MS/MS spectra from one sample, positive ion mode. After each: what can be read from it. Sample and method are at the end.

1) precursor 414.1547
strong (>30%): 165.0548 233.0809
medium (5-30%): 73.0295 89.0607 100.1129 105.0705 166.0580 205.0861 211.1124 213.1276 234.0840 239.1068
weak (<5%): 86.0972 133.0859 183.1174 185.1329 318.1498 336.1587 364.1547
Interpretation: Tentatively CC=CC1=CC2=CC(=O)C(C)(OC(=O)c3c(C)cc(O)cc3OC)C(=O)C2=CO1 or a related isomer (C22H20O7, [M+NH4]+). RT 13.7 min.
Peak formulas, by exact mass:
- 73.0295 C3H5O2+
- 89.0607 C4H9O2+
- 105.0705 C8H9+
- 133.0859 C6H13O3+
- 165.0548 C9H9O3+
- 205.0861 C12H13O3+
- 211.1124 C15H15O+
- 213.1276 C15H17O+
- 233.0809 C13H13O4+
- 239.1068 C16H15O2+

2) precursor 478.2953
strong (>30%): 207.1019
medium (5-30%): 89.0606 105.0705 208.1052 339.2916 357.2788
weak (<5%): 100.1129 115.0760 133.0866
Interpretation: By mass alone: 105.0705 C8H9+, 89.0606 C4H9O2+. RT 13.7 min.

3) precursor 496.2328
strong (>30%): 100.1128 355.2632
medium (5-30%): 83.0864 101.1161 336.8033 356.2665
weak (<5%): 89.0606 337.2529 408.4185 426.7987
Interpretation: By mass alone: 100.1128 C6H14N+, 83.0864 C6H11+. RT 13.7 min.

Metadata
Sample origin: Fusarium fujikuroi
Mass spectrometer: Q Exactive
Sample metadata: material: culture extract; treatment: unconditioned medium control; medium: low-nitrogen ICI medium (6 mM NH4NO3)
Data set: Fusarium
MassIVE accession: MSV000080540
